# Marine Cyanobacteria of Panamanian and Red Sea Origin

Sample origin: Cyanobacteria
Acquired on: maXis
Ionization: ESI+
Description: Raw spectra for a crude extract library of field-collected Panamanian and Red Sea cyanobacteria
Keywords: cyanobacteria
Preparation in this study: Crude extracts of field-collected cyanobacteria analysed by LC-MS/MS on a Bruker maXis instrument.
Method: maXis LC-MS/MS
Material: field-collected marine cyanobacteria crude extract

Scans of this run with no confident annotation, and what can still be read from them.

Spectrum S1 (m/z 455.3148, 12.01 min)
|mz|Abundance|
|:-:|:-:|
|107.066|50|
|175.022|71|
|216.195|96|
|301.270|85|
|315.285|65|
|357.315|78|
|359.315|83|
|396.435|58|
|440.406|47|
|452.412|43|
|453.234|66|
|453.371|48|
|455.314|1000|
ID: Best ion formula, uncertain: C27H44NaO4+. This ion alone may not settle the call.

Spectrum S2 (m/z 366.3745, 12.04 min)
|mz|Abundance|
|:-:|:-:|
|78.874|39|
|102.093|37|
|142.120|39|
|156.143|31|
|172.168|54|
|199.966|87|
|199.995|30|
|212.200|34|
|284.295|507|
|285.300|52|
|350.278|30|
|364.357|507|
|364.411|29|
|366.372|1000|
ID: Tentatively N-cyclohexyloctadecanamide, CCCCCCCCCCCCCCCCCC(=O)NC1CCCCC1 or a related isomer (C24H47NO, [M+H]+).

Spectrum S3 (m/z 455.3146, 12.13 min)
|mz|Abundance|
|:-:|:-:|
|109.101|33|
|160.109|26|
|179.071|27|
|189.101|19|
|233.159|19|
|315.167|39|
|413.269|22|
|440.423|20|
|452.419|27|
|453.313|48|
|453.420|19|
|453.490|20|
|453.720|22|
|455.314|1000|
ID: Best ion formula, uncertain: C27H44NaO4+. This ion alone may not settle the call.

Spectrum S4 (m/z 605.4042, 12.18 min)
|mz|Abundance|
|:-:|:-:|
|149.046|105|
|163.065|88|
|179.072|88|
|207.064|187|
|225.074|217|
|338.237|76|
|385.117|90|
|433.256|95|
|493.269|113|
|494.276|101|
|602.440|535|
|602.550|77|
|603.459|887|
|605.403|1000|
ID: Best ion formula, uncertain: C33H58NaO8+. This scan alone may not settle the call.

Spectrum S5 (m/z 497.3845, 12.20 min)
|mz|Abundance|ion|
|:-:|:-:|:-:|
|109.064|263|C7H9O+|
|135.047|48||
|137.060|61|C8H9O2+|
|153.055|214|C8H9O3+|
|181.051|1000|C9H9O4+|
|182.054|74||
|199.061|360|C9H11O5+|
|255.124|295|C13H19O5+|
|256.125|178||
|455.314|72||
|494.372|42||
|495.350|59||
ID: C29H53O6+; most likely C29H52O6 as [M+H]+. No structure assigned. Estimated probability 0.80.

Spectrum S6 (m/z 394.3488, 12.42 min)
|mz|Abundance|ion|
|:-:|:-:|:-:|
|133.089|9||
|134.096|120|C9H12N+|
|135.099|9||
|149.022|8||
|251.166|9||
|281.213|17||
|283.223|6||
|322.251|30|C23H32N+ loss of C5H12|
|323.256|32||
|392.196|9||
|394.346|1000|C28H44N+ (precursor)|
ID: [M+H]+ of C28H43N; best candidate, uncertain: DODPA, CC(C)(C)CC(C)(C)c1ccc(Nc2ccc(C(C)(C)CC(C)(C)C)cc2)cc1. Class: Benzene and substituted derivatives. Estimated probability 0.69.
Chance of each structure for C28H43N [M+H]+: DODPA, CC(C)(C)CC(C)(C)c1ccc(Nc2ccc(C(C)(C)CC(C)(C)C)cc2)cc1: 0.69 | CCCCCC(C)(C)c1ccc(Nc2ccc(C(C)(C)CCCCC)cc2)cc1: 0.12 | CCC(C)(C)C(C)(C)c1ccc(Nc2ccc(C(C)(C)C(C)(C)CC)cc2)cc1: 0.04 | something else: 0.15

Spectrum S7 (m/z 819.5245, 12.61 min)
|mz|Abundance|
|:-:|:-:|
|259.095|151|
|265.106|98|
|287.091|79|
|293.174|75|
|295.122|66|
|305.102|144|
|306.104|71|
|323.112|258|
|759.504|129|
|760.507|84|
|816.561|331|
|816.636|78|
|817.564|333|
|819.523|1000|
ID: C44H76NaO12+; most likely C44H76O12 as [M+Na]+. No structure assigned. Estimated probability 0.74.

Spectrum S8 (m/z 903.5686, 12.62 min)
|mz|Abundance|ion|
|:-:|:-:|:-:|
|388.175|251|C21H26NO6+|
|519.239|281||
|536.241|328||
|537.247|263|C32H33N4O4+|
|538.256|384||
|547.229|246||
|565.243|468|C33H33N4O5+|
|621.304|209|C37H41N4O5+|
|625.264|618|C35H37N4O7+|
|626.276|311||
|900.613|271||
|901.550|927||
|901.668|192||
|903.565|1000|C55H75N4O7+ (precursor)|
ID: Best ion formula, uncertain: C55H75N4O7+. This scan alone may not settle the call. Estimated probability 0.69.

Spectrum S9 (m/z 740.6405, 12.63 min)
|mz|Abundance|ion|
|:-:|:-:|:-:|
|236.151|403|C10H22NO5+|
|472.362|158|C26H50NO6+|
|474.378|275|C26H52NO6+|
|484.396|74|C28H54NO5+|
|486.415|84|C28H56NO5+|
|488.394|122|C27H54NO6+|
|489.399|74||
|500.395|185|C28H54NO6+|
|502.412|237|C28H56NO6+|
|503.415|110||
|736.605|132||
|737.620|127||
|738.622|698||
|740.639|1000|C44H86NO7+ (precursor)|
ID: Ion formula C44H86NO7+; adduct and structure open. Class: Glycerolipids. Estimated probability 0.90.

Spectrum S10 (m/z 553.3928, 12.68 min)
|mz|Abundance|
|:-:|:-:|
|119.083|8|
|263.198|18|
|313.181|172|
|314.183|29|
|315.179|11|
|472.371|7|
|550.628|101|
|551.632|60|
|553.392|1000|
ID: Best ion formula, uncertain: C30H58NaO5S+.

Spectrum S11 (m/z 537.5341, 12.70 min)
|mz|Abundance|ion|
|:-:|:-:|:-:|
|253.266|108|C16H33N2+|
|254.247|295|C16H32NO+|
|281.293|139|C18H37N2+|
|282.281|603|C18H36NO+|
|283.287|139||
|285.244|92||
|309.325|117|C20H41N2+|
|310.312|399|C20H40NO+|
|327.338|104|C20H43N2O+|
|336.797|101||
|535.266|92||
|535.422|144||
|535.503|139||
|537.533|1000|C34H69N2O2+ (precursor)|
ID: Best ion formula, uncertain: C34H69N2O2+. Estimated probability 0.57.
Chance of each structure for C34H68N2O2 [M+H]+: N-[2-(hexadecanoylamino)ethyl]hexadecanamide, CCCCCCCCCCCCCCCC(=O)NCCNC(=O)CCCCCCCCCCCCCCC: 0.21 | N-[4-(tetradecanoylamino)butyl]hexadecanamide, CCCCCCCCCCCCCCCC(=O)NCCCCNC(=O)CCCCCCCCCCCCC: 0.07 | 2-hexyl-N-[2-(2-hexyldecanoylamino)ethyl]decanamide, CCCCCCCCC(CCCCCC)C(=O)NCCNC(=O)C(CCCCCC)CCCCCCCC: 0.05 | something else: 0.67

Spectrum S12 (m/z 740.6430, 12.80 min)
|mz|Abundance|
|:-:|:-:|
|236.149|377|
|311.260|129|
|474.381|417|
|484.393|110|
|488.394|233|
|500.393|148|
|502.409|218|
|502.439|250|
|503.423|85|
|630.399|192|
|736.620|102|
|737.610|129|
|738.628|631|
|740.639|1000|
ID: Best ion formula, uncertain: C44H86NO7+.

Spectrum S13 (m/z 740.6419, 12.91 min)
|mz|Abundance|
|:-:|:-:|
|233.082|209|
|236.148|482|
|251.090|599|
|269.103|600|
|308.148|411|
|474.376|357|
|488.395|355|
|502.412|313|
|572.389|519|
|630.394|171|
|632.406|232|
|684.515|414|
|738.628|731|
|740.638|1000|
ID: Best ion formula, uncertain: C44H86NO7+. This scan alone may not settle the call.

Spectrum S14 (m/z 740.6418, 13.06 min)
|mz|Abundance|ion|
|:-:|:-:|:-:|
|200.126|82|C10H18NO3+|
|236.150|344|C10H22NO5+|
|281.052|102||
|299.066|153||
|429.089|81||
|470.383|173|C27H52NO5+|
|474.375|204|C26H52NO6+|
|488.396|596|C27H54NO6+|
|502.428|123||
|502.439|109||
|503.412|100||
|698.427|78||
|738.629|530||
|740.641|1000|C44H86NO7+ (precursor)|
ID: Best ion formula, uncertain: C44H86NO7+.

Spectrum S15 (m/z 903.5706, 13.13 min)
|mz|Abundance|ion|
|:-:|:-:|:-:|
|538.256|149||
|565.246|129|C33H33N4O5+|
|592.263|103|C37H38NO6+|
|607.253|134|C35H35N4O6+|
|623.289|135|C36H39N4O6+|
|624.289|151|C38H42NO7+|
|625.296|218||
|825.528|104||
|885.545|110|C55H73N4O6+ loss of H2O|
|886.562|136||
|899.604|107||
|900.563|117||
|901.584|295||
|903.566|1000|C55H75N4O7+ (precursor)|
ID: C55H75N4O7+; most likely C55H74N4O7 as [M+H]+. No structure assigned. Class: Tetrapyrroles and derivatives. This scan alone may not settle the call. Estimated probability 0.71.
Chance of each structure for C55H74N4O7 [M+H]+: C=Cc1c(C)c2cc3nc(c4c5nc(cc6[nH]c(cc1[nH]2)c(C)c6CC)C(C)=C5C(=O)OC4(O)C(=O)OC)C(CCC(=O)OCC=C(C)CCCC(C)CCCC(C)CCCC(C)C)C3C: 0.34 | something else: 0.66

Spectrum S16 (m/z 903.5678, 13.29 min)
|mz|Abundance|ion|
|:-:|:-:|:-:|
|492.257|260||
|505.229|119||
|519.245|142||
|520.251|315|C34H34NO4+|
|521.254|215||
|563.262|140|C34H35N4O4+|
|606.287|125|C38H40NO6+|
|607.291|123|C36H39N4O5+|
|623.288|178|C36H39N4O6+|
|624.292|110|C38H42NO7+|
|625.304|106|C36H41N4O6+|
|886.569|138||
|901.589|317||
|903.573|1000|C55H75N4O7+ (precursor)|
ID: Best ion formula, uncertain: C55H75N4O7+. Class: Tetrapyrroles and derivatives. This scan alone may not settle the call. Estimated probability 0.73.
Chance of each structure for C55H74N4O7 [M+H]+: C=Cc1c(C)c2cc3nc(c4c5nc(cc6[nH]c(cc1[nH]2)c(C)c6CC)C(C)=C5C(=O)OC4(O)C(=O)OC)C(CCC(=O)OCC=C(C)CCCC(C)CCCC(C)CCCC(C)C)C3C: 0.34 | something else: 0.66

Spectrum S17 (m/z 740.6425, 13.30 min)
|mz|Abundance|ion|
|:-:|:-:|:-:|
|221.119|65||
|236.151|307|C10H22NO5+|
|470.386|104|C27H52NO5+|
|488.398|414|C27H54NO6+|
|489.402|194||
|500.398|109|C28H54NO6+|
|502.422|164||
|502.460|147||
|503.420|65||
|503.461|66||
|737.526|73||
|737.667|99||
|738.629|398||
|740.646|1000|C44H86NO7+ (precursor)|
ID: Best ion formula, uncertain: C44H86NO7+.

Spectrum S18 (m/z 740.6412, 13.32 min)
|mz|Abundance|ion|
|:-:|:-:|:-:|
|144.103|97|C7H14NO2+|
|236.150|202|C10H22NO5+|
|237.155|81||
|470.386|93|C27H52NO5+|
|471.377|81||
|474.374|135|C26H52NO6+|
|482.382|76|C28H52NO5+|
|488.398|596|C27H54NO6+|
|489.403|108||
|500.395|157|C28H54NO6+|
|502.447|156|C29H60NO5+|
|503.415|90||
|738.634|248||
|740.647|1000|C44H86NO7+ (precursor)|
ID: Best ion formula, uncertain: C44H86NO7+.

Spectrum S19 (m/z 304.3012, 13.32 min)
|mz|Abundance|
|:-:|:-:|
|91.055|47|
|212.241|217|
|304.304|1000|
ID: Ion formula C21H38N+; adduct and structure open. This scan alone may not settle the call.

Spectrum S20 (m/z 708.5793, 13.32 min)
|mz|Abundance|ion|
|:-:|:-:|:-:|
|144.103|153|C7H14NO2+|
|236.152|483|C10H22NO5+|
|352.287|221|C21H38NO3+|
|454.354|202|C26H48NO5+|
|461.400|116|C30H53O3+|
|472.365|620|C26H50NO6+|
|474.410|348|C27H56NO5+|
|475.419|127|C31H55O3+|
|488.430|219|C28H58NO5+|
|502.450|191|C29H60NO5+|
|705.477|160||
|705.524|177||
|706.530|419||
|708.581|1000|C42H78NO7+ (precursor)|
ID: Best ion formula, uncertain: C42H78NO7+. Estimated probability 0.57.

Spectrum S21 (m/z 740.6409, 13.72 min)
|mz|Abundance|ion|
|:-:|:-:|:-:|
|236.150|572|C10H22NO5+|
|456.372|103|C26H50NO5+|
|470.384|145|C27H52NO5+|
|474.379|273|C26H52NO6+|
|475.381|146||
|482.380|99|C28H52NO5+|
|488.396|625|C27H54NO6+|
|489.397|194||
|490.402|70||
|500.393|279|C28H54NO6+|
|501.400|146||
|502.404|78|C28H56NO6+|
|738.625|708||
|740.641|1000|C44H86NO7+ (precursor)|
ID: Ion formula C44H86NO7+; adduct and structure open. Class: Glycerolipids. Estimated probability 1.00.

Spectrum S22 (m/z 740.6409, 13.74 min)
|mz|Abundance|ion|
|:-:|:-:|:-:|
|144.102|127|C7H14NO2+|
|236.149|527|C10H22NO5+|
|456.370|100|C26H50NO5+|
|470.380|128|C27H52NO5+|
|474.379|236|C26H52NO6+|
|475.376|119||
|482.381|83|C28H52NO5+|
|488.391|574|C27H54NO6+|
|489.397|202||
|500.392|275|C28H54NO6+|
|501.397|208||
|502.409|134|C28H56NO6+|
|738.624|682||
|740.634|1000|C44H86NO7+ (precursor)|
ID: Ion formula C44H86NO7+; adduct and structure open. Class: Glycerolipids. Estimated probability 1.00.

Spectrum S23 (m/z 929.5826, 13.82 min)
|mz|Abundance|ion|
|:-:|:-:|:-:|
|549.250|62|C33H33N4O4+|
|591.261|648|C35H35N4O5+|
|592.263|254||
|593.266|57||
|607.253|69|C35H35N4O6+|
|608.262|483|C37H38NO7+|
|609.269|396|C35H37N4O6+|
|610.273|139||
|611.274|54||
|650.275|193||
|651.281|970|C37H39N4O7+|
|652.284|344||
|653.290|89||
|929.578|1000|C57H77N4O7+ (precursor)|
ID: Best ion formula, uncertain: C57H77N4O7+. Estimated probability 0.61.

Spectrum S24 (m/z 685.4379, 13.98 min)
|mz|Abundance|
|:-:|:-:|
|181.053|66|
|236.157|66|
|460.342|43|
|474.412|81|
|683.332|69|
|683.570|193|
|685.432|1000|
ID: Ion formula C42H63NaO4P+; adduct and structure open. This ion alone may not settle the call.

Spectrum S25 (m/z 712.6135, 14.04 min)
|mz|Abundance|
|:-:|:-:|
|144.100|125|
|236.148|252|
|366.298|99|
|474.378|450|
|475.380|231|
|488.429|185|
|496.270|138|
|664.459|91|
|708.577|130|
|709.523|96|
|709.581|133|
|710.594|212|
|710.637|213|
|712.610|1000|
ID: Best ion formula, uncertain: C42H82NO7+.
